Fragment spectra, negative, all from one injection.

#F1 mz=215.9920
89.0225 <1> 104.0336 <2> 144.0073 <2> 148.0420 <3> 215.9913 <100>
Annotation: Likely inorganic or metal-containing ion. This scan alone may not settle the call. (p = 0.78) The spectrum may be mixed. Elutes at 1.1 min. Energy setting: 25.

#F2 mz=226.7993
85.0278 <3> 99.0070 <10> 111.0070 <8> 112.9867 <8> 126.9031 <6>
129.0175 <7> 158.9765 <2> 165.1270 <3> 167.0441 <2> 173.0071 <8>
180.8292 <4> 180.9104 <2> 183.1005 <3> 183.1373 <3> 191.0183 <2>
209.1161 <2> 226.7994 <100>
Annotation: Likely inorganic or metal-containing ion. This scan alone may not settle the call. (p = 0.78) The spectrum may be mixed. Elutes at 0.9 min. Energy setting: 25.

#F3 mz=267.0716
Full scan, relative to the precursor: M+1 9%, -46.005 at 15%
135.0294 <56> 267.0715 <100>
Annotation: The ion is C10H11N4O5-. This scan alone may not settle the call. (p = 0.97). Elutes at 1.1 min. Energy setting: 25.

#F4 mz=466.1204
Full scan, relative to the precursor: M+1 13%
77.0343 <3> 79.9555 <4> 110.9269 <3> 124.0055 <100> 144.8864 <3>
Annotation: Formula candidates: C16H25N3O11P- 0.65. If right, neutral C16H26N3O11P, [M-H]-. Elutes at 1.1 min. Energy setting: 25.

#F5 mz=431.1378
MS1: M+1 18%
89.0227 <100> 97.0282 <5> [C5H5O2-] 101.0228 <28> [C4H5O3-] 113.0228 <7> [C5H5O3-] 143.0337 <7> [C6H7O4-]
161.0437 <45> [C6H9O5-] 179.0544 <28> [C6H11O6-] 213.2329 <4> 221.0648 <23> [C8H13O7-] 230.1119 <5>
253.8784 <4>
Annotation: Best ion formula, uncertain: C15H27O14-. (p = 0.64). Elutes at 1.1 min. Energy setting: 25.

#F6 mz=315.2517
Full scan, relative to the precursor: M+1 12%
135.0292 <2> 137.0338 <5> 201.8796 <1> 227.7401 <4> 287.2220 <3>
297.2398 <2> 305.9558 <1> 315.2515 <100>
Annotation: Best ion formula, uncertain: C18H35O4-. This scan alone may not settle the call. Elutes at 1.1 min. Energy setting: 25.

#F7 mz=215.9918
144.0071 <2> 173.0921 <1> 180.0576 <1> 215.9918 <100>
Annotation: Likely inorganic or metal-containing ion. This scan alone may not settle the call. (p = 0.78) The spectrum may be mixed. Elutes at 1.0 min. Energy setting: 25.

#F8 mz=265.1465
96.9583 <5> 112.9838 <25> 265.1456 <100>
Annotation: Likely inorganic or metal-containing ion. (p = 0.80) The spectrum may be mixed. Elutes at 1.2 min. Energy setting: 25.

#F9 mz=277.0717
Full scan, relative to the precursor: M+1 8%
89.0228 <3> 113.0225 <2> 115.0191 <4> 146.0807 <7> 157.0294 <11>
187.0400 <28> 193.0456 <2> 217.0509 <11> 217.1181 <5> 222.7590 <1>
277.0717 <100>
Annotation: Losses from the precursor: C2H4O2 to 217.0509, C6H10O5 to 115.0191. Elutes at 1.1 min. Energy setting: 25.

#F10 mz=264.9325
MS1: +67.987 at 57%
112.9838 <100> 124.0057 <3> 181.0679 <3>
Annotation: Likely salt cluster ion: C4H4O8Na2K-. This scan alone may not settle the call. (p = 0.94). Elutes at 1.1 min. Energy setting: 25.

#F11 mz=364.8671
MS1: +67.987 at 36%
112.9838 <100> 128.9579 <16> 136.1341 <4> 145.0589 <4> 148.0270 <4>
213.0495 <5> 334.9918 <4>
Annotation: Likely inorganic or metal-containing ion. (p = 0.80). Elutes at 1.1 min. Energy setting: 25.

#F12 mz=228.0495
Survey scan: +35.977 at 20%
140.0334 <5> [C6H6NO3-] 168.0283 <94> [C7H6NO4-] 211.1327 <4> 228.0494 <100> [C9H10NO6- precursor]
Annotation: The ion is C9H10NO6-. This scan alone may not settle the call. (p = 0.90). Elutes at 1.1 min. Energy setting: 25.

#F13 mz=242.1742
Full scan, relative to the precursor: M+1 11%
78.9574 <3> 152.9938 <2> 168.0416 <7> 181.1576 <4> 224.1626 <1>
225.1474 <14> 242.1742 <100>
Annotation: Losses from the precursor: NH3 to 225.1474, H2O to 224.1626. Elutes at 1.2 min. Energy setting: 25.

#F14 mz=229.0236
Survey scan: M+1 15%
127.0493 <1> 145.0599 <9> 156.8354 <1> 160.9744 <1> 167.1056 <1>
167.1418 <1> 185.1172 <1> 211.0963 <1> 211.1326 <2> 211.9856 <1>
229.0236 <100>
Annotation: Likely inorganic or metal-containing ion. This scan alone may not settle the call. (p = 0.78). Elutes at 1.2 min. Energy setting: 25.

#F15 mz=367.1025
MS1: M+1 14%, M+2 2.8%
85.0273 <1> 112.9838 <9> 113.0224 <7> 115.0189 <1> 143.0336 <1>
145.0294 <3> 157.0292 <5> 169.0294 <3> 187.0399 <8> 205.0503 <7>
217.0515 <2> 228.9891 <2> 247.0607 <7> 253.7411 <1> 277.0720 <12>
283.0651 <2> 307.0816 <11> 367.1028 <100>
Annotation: Losses from the precursor: C2H4O2 to 307.0816, C6H10O5 to 205.0503, C6H12O6 to 187.0399. Elutes at 1.1 min. Energy setting: 25.

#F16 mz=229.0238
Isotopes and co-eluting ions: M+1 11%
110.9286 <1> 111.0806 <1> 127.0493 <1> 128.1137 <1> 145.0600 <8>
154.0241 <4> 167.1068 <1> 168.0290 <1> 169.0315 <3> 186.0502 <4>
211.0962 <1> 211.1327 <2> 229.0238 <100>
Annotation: Likely inorganic or metal-containing ion. This scan alone may not settle the call. (p = 0.78). Elutes at 1.0 min. Energy setting: 25.

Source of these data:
Mass spectrometer: Thermo Q Exactive Plus Orbitrap
Study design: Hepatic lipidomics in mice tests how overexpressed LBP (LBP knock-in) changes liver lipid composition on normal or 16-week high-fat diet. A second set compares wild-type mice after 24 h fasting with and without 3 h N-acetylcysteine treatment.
Run type: pooled QC
Method: negative mode, reversed phase C18
Run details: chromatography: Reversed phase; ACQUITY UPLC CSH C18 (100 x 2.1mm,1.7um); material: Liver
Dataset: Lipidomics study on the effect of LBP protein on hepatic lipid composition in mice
